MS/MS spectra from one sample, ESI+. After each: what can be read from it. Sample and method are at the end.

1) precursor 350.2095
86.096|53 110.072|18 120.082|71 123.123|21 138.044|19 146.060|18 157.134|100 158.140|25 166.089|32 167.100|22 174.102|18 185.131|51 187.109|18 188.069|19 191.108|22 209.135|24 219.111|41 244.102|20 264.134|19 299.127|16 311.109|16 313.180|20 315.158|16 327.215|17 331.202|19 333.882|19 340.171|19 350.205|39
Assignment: Tentatively Phe-Ala-Leu, CC(C)CC(NC(=O)C(C)NC(=O)C(N)Cc1ccccc1)C(=O)O or a related isomer (C18H27N3O4, [M+H]+). A better scan would help confirm this. RT = 3.1 min.
Peak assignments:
  m/z 86.096 C5H12N+
  m/z 110.072 C5H8N3+
  m/z 120.082 C8H10N+
  m/z 146.060 C9H8NO+
  m/z 157.134 C8H17N2O+ (C10H11NO3 lost)
  m/z 174.102 C10H12N3+ (C8H16O4 lost)
  m/z 185.131 C14H17+ (C4H11N3O4 lost)
  m/z 187.109 C8H15N2O3+ (C10H13NO lost)
  m/z 188.069 C11H10NO2+ (C7H18N2O2 lost)
  m/z 191.108 C12H15O2+ (C6H13N3O2 lost)
  m/z 219.111 C12H15N2O2+ (C6H13NO2 lost)
  m/z 264.134 C13H18N3O3+ (C5H10O lost)
  m/z 350.205 precursor
Candidates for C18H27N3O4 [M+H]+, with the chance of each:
  Phe-Ala-Leu, CC(C)CC(NC(=O)C(C)NC(=O)C(N)Cc1ccccc1)C(=O)O: 0.13
  Phe-Ala-Ile, CCC(C)C(NC(=O)C(C)NC(=O)C(N)Cc1ccccc1)C(=O)O: 0.08
  Ala-Phe-Leu, CC(C)CC(NC(=O)C(Cc1ccccc1)NC(=O)C(C)N)C(=O)O: 0.05
  Leu-Ala-Phe, CC(C)CC(N)C(=O)NC(C)C(=O)NC(Cc1ccccc1)C(=O)O: 0.05
  Ala-Leu-Phe, CC(C)CC(NC(=O)C(C)N)C(=O)NC(Cc1ccccc1)C(=O)O: 0.04
  none of these: 0.65

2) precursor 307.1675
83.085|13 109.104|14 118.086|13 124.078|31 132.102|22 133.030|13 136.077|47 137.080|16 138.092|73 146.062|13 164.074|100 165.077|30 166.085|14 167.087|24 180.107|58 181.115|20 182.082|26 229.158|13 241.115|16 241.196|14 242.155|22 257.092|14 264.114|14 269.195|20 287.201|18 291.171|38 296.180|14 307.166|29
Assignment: Tentative composition C16H23N2O4+. A better scan would help confirm this. RT = 3.1 min

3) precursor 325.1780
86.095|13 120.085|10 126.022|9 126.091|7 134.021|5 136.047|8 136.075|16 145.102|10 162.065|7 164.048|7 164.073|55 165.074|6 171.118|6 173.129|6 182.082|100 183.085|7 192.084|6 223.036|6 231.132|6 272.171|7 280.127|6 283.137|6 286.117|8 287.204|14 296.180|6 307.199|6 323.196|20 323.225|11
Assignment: Tentative composition C16H25N2O5+. Another ion of the same compound would help confirm this. RT = 3.1 min.
Peak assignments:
  m/z 86.095 C5H12N+
  m/z 126.091 C7H12NO+ (C9H13NO4 lost)
  m/z 136.075 C8H10NO+ (C8H15NO4 lost)
  m/z 145.102 C11H13+ (C5H12N2O5 lost)
  m/z 171.118 C13H15+ (C3H10N2O5 lost)
  m/z 173.129 C8H17N2O2+ (C8H8O3 lost)
  m/z 182.082 C9H12NO3+ (C7H13NO2 lost)
  m/z 231.132 C10H19N2O4+ (C6H6O lost)

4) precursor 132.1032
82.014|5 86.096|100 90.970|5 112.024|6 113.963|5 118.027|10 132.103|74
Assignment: Ion C6H14NO2+, likely [M+H]+ of C6H13NO2; structure open. Likely class: Carboxylic acids and derivatives. RT = 3.1 min.
Peak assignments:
  m/z 86.096 C5H12N+ (CH2O2 lost)
  m/z 132.103 precursor
Candidates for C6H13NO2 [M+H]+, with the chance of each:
  Isoleucine, CCC(C)C(N)C(=O)O: 0.19
  Leucine, CC(C)CC(N)C(=O)O: 0.03
  none of these: 0.78

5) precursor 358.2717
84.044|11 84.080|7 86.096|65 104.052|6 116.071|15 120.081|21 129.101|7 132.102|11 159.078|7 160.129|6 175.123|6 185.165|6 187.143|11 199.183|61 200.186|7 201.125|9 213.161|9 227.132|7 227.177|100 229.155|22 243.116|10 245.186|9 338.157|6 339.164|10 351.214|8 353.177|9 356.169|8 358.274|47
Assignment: Ion formula C18H36N3O4+; adduct and structure open. A better scan would help confirm this. RT = 3.1 min.
Peak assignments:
  m/z 84.044 C4H6NO+
  m/z 84.080 C5H10N+
  m/z 86.096 C5H12N+
  m/z 116.071 C5H10NO2+
  m/z 120.081 C8H10N+
  m/z 129.101 C6H13N2O+
  m/z 132.102 C6H14NO2+
  m/z 175.123 C11H15N2+ (C7H21NO4 lost)
  m/z 185.165 C10H21N2O+ (C8H15NO3 lost)
  m/z 187.143 C9H19N2O2+ (C9H17NO2 lost)
  m/z 201.125 C9H17N2O3+ (C9H19NO lost)
  m/z 213.161 C11H21N2O2+ (C7H15NO2 lost)
  m/z 227.177 C12H23N2O2+ (C6H13NO2 lost)
  m/z 229.155 C11H21N2O3+ (C7H15NO lost)
  m/z 245.186 C12H25N2O3+ (C6H11NO lost)
  m/z 358.274 precursor
Candidates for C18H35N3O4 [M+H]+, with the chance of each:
  Leu-leu-leu, CC(C)CC(N)C(=O)NC(CC(C)C)C(=O)NC(CC(C)C)C(=O)O: 0.15
  Ile-Ile-Ile, CCC(C)C(N)C(=O)NC(C(=O)NC(C(=O)O)C(C)CC)C(C)CC: 0.09
  Leu-Ile-Ile, CCC(C)C(NC(=O)C(NC(=O)C(N)CC(C)C)C(C)CC)C(=O)O: 0.05
  Leu-Leu-Ile, CCC(C)C(NC(=O)C(CC(C)C)NC(=O)C(N)CC(C)C)C(=O)O: 0.05
  Leu-Ile-Leu, CCC(C)C(NC(=O)C(N)CC(C)C)C(=O)NC(CC(C)C)C(=O)O: 0.04
  none of these: 0.62

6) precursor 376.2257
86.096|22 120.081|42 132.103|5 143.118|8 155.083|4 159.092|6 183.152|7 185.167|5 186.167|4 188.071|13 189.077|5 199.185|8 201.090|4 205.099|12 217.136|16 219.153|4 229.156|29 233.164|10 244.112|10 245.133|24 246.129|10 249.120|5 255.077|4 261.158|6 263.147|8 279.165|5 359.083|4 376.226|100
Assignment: Ion C20H30N3O4+, likely [M+H]+ of C20H29N3O4; structure open. A better scan would help confirm this. RT = 3.1 min.
Peak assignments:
  m/z 86.096 C5H12N+
  m/z 120.081 C8H10N+
  m/z 132.103 C6H14NO2+
  m/z 143.118 C7H15N2O+
  m/z 155.083 C7H11N2O2+
  m/z 159.092 C10H11N2+
  m/z 188.071 C11H10NO2+ (C9H20N2O2 lost)
  m/z 201.090 C13H13O2+ (C7H17N3O2 lost)
  m/z 233.164 C14H21N2O+ (C6H9NO3 lost)
  m/z 244.112 C18H14N+ (C2H16N2O4 lost)
  m/z 245.133 C19H17+ (CH13N3O4 lost)
  m/z 246.129 C18H16N+ (C2H14N2O4 lost)
  m/z 261.158 C15H21N2O2+ (C5H9NO2 lost)
  m/z 376.226 precursor
Candidates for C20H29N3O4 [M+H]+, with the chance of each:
  Phe-Pro-Ile, CCC(C)C(NC(=O)C1CCCN1C(=O)C(N)Cc1ccccc1)C(=O)O: 0.17
  Leu-Phe-Pro, CC(C)CC(N)C(=O)NC(Cc1ccccc1)C(=O)N1CCCC1C(=O)O: 0.04
  Ile-Phe-Pro, CCC(C)C(N)C(=O)NC(Cc1ccccc1)C(=O)N1CCCC1C(=O)O: 0.03
  none of these: 0.76

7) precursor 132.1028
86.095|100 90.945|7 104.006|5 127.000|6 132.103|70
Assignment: Ion C6H14NO2+, likely [M+H]+ of C6H13NO2; structure open. Likely class: Carboxylic acids and derivatives. RT = 3.1 min.
Peak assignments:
  m/z 86.095 C5H12N+ (CH2O2 lost)
  m/z 132.103 precursor
Candidates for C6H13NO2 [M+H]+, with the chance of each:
  Isoleucine, CCC(C)C(N)C(=O)O: 0.30
  Leucine, CC(C)CC(N)C(=O)O: 0.04
  none of these: 0.66

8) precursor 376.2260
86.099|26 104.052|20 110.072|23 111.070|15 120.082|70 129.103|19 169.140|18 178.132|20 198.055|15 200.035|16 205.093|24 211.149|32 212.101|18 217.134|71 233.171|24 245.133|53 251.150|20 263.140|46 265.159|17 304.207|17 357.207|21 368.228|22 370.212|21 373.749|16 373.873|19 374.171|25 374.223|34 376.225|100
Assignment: Ion C20H30N3O4+, likely [M+H]+ of C20H29N3O4; structure open. A better scan would help confirm this. RT = 3.0 min.
Peak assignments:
  m/z 110.072 C5H8N3+
  m/z 120.082 C8H10N+
  m/z 129.103 C6H13N2O+
  m/z 178.132 C10H16N3+ (C10H14O4 lost)
  m/z 198.055 C12H8NO2+ (C8H22N2O2 lost)
  m/z 200.035 C11H6NO3+ (C9H24N2O lost)
  m/z 211.149 C16H19+ (C4H11N3O4 lost)
  m/z 212.101 C9H14N3O3+ (C11H16O lost)
  m/z 217.134 C13H17N2O+ (C7H13NO3 lost)
  m/z 245.133 C19H17+ (CH13N3O4 lost)
  m/z 265.159 C19H21O+ (CH9N3O3 lost)
  m/z 376.225 precursor
Candidates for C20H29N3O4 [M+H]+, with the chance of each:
  Phe-Pro-Ile, CCC(C)C(NC(=O)C1CCCN1C(=O)C(N)Cc1ccccc1)C(=O)O: 0.16
  Pro-Phe-Ile, CCC(C)C(NC(=O)C(Cc1ccccc1)NC(=O)C1CCCN1)C(=O)O: 0.04
  none of these: 0.80

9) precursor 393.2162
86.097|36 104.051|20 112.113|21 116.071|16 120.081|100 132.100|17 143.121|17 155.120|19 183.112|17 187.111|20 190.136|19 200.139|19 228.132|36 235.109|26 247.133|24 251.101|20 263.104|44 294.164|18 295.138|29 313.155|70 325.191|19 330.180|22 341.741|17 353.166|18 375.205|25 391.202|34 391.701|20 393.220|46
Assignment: Ion C19H29N4O5+, likely [M+H]+ of C19H28N4O5; structure open. A better scan would help confirm this. RT = 3.0 min.
Peak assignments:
  m/z 86.097 C5H12N+
  m/z 112.113 C7H14N+
  m/z 116.071 C5H10NO2+
  m/z 120.081 C8H10N+
  m/z 183.112 C9H15N2O2+
  m/z 187.111 C13H15O+
  m/z 200.139 C9H18N3O2+ (C10H11NO3 lost)
  m/z 228.132 C10H18N3O3+ (C9H11NO2 lost)
  m/z 235.109 C12H15N2O3+ (C7H14N2O2 lost)
  m/z 247.133 C15H19O3+ (C4H10N4O2 lost)
  m/z 251.101 C12H15N2O4+ (C7H14N2O lost)
  m/z 295.138 C13H19N4O4+ (C6H10O lost)
  m/z 313.155 C18H21N2O3+ (CH8N2O2 lost)
  m/z 330.180 C18H24N3O3+ (CH5NO2 lost)
  m/z 375.205 C19H27N4O4+ (H2O lost)

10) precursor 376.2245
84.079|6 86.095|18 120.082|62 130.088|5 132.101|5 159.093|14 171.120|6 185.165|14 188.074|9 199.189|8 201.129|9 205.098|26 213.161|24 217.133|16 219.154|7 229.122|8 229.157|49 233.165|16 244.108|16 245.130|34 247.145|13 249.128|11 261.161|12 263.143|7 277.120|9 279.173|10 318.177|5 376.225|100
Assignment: Ion C20H30N3O4+, likely [M+H]+ of C20H29N3O4; structure open. RT = 3.1 min.
Peak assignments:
  m/z 84.079 C5H10N+
  m/z 86.095 C5H12N+
  m/z 120.082 C8H10N+
  m/z 132.101 C6H14NO2+
  m/z 185.165 C10H21N2O+ (C10H9NO3 lost)
  m/z 201.129 C14H17O+ (C6H13N3O3 lost)
  m/z 205.098 C11H13N2O2+ (C9H17NO2 lost)
  m/z 213.161 C11H21N2O2+ (C9H9NO2 lost)
  m/z 217.133 C13H17N2O+ (C7H13NO3 lost)
  m/z 229.122 C15H17O2+ (C5H13N3O2 lost)
  m/z 233.165 C14H21N2O+ (C6H9NO3 lost)
  m/z 244.108 C13H14N3O2+ (C7H16O2 lost)
  m/z 249.128 C18H17O+ (C2H13N3O3 lost)
  m/z 261.161 C15H21N2O2+ (C5H9NO2 lost)
  m/z 263.143 C19H19O+ (CH11N3O3 lost)
  m/z 376.225 precursor
Candidates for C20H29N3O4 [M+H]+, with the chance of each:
  Phe-Pro-Ile, CCC(C)C(NC(=O)C1CCCN1C(=O)C(N)Cc1ccccc1)C(=O)O: 0.14
  Pro-Phe-Ile, CCC(C)C(NC(=O)C(Cc1ccccc1)NC(=O)C1CCCN1)C(=O)O: 0.05
  Leu-Phe-Pro, CC(C)CC(N)C(=O)NC(Cc1ccccc1)C(=O)N1CCCC1C(=O)O: 0.04
  none of these: 0.77

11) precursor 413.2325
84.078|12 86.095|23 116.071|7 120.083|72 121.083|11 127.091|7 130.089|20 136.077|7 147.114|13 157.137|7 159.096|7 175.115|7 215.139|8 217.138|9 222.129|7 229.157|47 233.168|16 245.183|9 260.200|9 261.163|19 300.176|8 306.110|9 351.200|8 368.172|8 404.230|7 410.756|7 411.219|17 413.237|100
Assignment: Neutral losses: C2H7N to 368.172, C6H12O6 to 233.168. Fragments with one fitting formula: 116.071 C5H10NO2+, 86.095 C5H12N+. Possible markers: 86.095 (leucine or isoleucine immonium). No formula scored well. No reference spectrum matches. RT = 3.0 min

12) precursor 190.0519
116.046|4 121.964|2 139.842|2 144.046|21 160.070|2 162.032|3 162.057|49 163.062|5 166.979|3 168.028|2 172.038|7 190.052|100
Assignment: Neutral losses: CO to 162.057, CH2O2 to 144.046. Candidate ion formulas, none certain: C7H12NO3S+, score 0.40. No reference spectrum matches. RT = 3.1 min

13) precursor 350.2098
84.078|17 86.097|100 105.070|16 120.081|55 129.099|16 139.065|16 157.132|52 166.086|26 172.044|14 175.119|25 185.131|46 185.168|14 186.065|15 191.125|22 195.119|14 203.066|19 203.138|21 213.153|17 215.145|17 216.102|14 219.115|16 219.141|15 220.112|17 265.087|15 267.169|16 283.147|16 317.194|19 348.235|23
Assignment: Tentatively Ala-Leu-Phe, CC(C)CC(NC(=O)C(C)N)C(=O)NC(Cc1ccccc1)C(=O)O or a related isomer (C18H27N3O4, [M+H]+). A better scan would help confirm this. RT = 3.1 min.
Peak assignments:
  m/z 86.097 C5H12N+
  m/z 105.070 C8H9+
  m/z 120.081 C8H10N+
  m/z 157.132 C8H17N2O+ (C10H11NO3 lost)
  m/z 166.086 C9H12NO2+ (C9H16N2O2 lost)
  m/z 185.131 C14H17+ (C4H11N3O4 lost)
  m/z 186.065 C10H8N3O+ (C8H20O3 lost)
  m/z 203.138 C9H19N2O3+ (C9H9NO lost)
  m/z 215.145 C15H19O+ (C3H9N3O3 lost)
  m/z 216.102 C13H14NO2+ (C5H14N2O2 lost)
  m/z 219.115 C17H15+ (CH13N3O4 lost)
  m/z 220.112 C16H14N+ (C2H14N2O4 lost)
  m/z 267.169 C14H23N2O3+ (C4H5NO lost)
Candidates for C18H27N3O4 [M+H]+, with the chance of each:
  Ala-Leu-Phe, CC(C)CC(NC(=O)C(C)N)C(=O)NC(Cc1ccccc1)C(=O)O: 0.36
  Ala-Ile-Phe, CCC(C)C(NC(=O)C(C)N)C(=O)NC(Cc1ccccc1)C(=O)O: 0.04
  Ala-Phe-Leu, CC(C)CC(NC(=O)C(Cc1ccccc1)NC(=O)C(C)N)C(=O)O: 0.03
  none of these: 0.57

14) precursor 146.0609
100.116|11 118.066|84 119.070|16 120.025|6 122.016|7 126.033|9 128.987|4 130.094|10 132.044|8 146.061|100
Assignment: Tentative composition C9H8NO+. RT = 3.0 min.
Peak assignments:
  m/z 118.066 C8H8N+ (CO lost)
  m/z 132.044 C8H6NO+ (CH2 lost)
  m/z 146.061 precursor

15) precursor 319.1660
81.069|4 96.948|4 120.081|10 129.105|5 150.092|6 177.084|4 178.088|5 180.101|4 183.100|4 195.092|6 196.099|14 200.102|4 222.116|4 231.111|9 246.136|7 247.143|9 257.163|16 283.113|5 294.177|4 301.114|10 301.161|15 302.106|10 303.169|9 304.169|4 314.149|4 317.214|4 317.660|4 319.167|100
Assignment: Tentative composition C17H23N2O4+. A better scan would help confirm this. RT = 3.1 min.
Peak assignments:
  m/z 81.069 C6H9+
  m/z 120.081 C8H10N+ (C9H13NO4 lost)
  m/z 150.092 C9H12NO+ (C8H11NO3 lost)
  m/z 178.088 C10H12NO2+ (C7H11NO2 lost)
  m/z 180.101 C10H14NO2+ (C7H9NO2 lost)
  m/z 183.100 C10H15O3+ (C7H8N2O lost)
  m/z 231.111 C13H15N2O2+ (C4H8O2 lost)
  m/z 247.143 C14H19N2O2+ (C3H4O2 lost)
  m/z 257.163 C16H21N2O+ (CH2O3 lost)
  m/z 319.167 precursor
Candidates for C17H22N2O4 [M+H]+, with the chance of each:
  CCc1c(Cc2[nH]c(C(=O)O)c(C)c2CC)[nH]c(C(=O)O)c1C: 0.18
  none of these: 0.82

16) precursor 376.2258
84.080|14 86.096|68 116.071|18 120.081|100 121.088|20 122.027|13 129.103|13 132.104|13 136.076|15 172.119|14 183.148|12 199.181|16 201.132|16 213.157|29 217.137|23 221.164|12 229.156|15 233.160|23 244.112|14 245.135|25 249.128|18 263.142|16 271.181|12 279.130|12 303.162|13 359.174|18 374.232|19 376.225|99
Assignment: Ion C20H30N3O4+, likely [M+H]+ of C20H29N3O4; structure open. A better scan would help confirm this. RT = 3.0 min.
Peak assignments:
  m/z 84.080 C5H10N+
  m/z 86.096 C5H12N+
  m/z 116.071 C5H10NO2+
  m/z 120.081 C8H10N+
  m/z 129.103 C6H13N2O+
  m/z 136.076 C8H10NO+
  m/z 183.148 C10H19N2O+ (C10H11NO3 lost)
  m/z 199.181 C11H23N2O+ (C9H7NO3 lost)
  m/z 213.157 C11H21N2O2+ (C9H9NO2 lost)
  m/z 221.164 C13H21N2O+ (C7H9NO3 lost)
  m/z 244.112 C18H14N+ (C2H16N2O4 lost)
  m/z 249.128 C18H17O+ (C2H13N3O3 lost)
  m/z 263.142 C19H19O+ (CH11N3O3 lost)
  m/z 271.181 C17H23N2O+ (C3H7NO3 lost)
  m/z 376.225 precursor
Candidates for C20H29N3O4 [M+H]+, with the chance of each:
  Phe-Pro-Ile, CCC(C)C(NC(=O)C1CCCN1C(=O)C(N)Cc1ccccc1)C(=O)O: 0.16
  Pro-Phe-Ile, CCC(C)C(NC(=O)C(Cc1ccccc1)NC(=O)C1CCCN1)C(=O)O: 0.04
  none of these: 0.80

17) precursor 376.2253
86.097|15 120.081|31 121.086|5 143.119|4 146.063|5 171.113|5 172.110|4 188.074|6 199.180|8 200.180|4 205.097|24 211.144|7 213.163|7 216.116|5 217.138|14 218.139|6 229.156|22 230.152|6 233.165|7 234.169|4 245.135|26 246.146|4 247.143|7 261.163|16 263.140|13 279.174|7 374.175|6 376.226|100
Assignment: Ion C20H30N3O4+, likely [M+H]+ of C20H29N3O4; structure open. A better scan would help confirm this. RT = 3.1 min.
Peak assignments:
  m/z 86.097 C5H12N+
  m/z 120.081 C8H10N+
  m/z 143.119 C7H15N2O+
  m/z 171.113 C8H15N2O2+
  m/z 199.180 C11H23N2O+ (C9H7NO3 lost)
  m/z 205.097 C11H13N2O2+ (C9H17NO2 lost)
  m/z 211.144 C11H19N2O2+ (C9H11NO2 lost)
  m/z 213.163 C16H21+ (C4H9N3O4 lost)
  m/z 230.152 C15H20NO+ (C5H10N2O3 lost)
  m/z 233.165 C14H21N2O+ (C6H9NO3 lost)
  m/z 234.169 C11H24NO4+ (C9H6N2 lost)
  m/z 245.135 C19H17+ (CH13N3O4 lost)
  m/z 247.143 C14H19N2O2+ (C6H11NO2 lost)
  m/z 376.226 precursor
Candidates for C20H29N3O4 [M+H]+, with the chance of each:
  Phe-Pro-Ile, CCC(C)C(NC(=O)C1CCCN1C(=O)C(N)Cc1ccccc1)C(=O)O: 0.15
  Pro-Phe-Ile, CCC(C)C(NC(=O)C(Cc1ccccc1)NC(=O)C1CCCN1)C(=O)O: 0.04
  CC(C)C(NC(=O)C1CCN(C(=O)C(N)Cc2ccccc2)CC1)C(=O)O: 0.03
  none of these: 0.78

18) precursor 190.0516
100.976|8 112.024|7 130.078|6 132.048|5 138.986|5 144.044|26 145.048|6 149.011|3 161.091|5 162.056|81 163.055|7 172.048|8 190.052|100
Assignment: Neutral losses: CO to 162.056. Candidate ion formulas, none certain: C10H8NO3+, score 0.56; C7H9FNO4+, score 0.14. The first would be C10H7NO3 as [M+H]+. If C10H8NO3+: fragment formulas: 162.056 C9H8NO2+, 144.044 C9H6NO+. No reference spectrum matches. RT = 3.1 min

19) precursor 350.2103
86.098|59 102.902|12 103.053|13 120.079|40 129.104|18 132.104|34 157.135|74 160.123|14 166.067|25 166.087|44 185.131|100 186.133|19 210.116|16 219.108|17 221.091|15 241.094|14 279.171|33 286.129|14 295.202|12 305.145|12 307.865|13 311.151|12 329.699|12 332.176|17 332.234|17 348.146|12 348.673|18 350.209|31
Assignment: Ion formula C18H28N3O4+; adduct and structure open. A better scan would help confirm this. RT = 3.1 min

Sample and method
Source: Mus musculus
Acquired on: maXis
Preparation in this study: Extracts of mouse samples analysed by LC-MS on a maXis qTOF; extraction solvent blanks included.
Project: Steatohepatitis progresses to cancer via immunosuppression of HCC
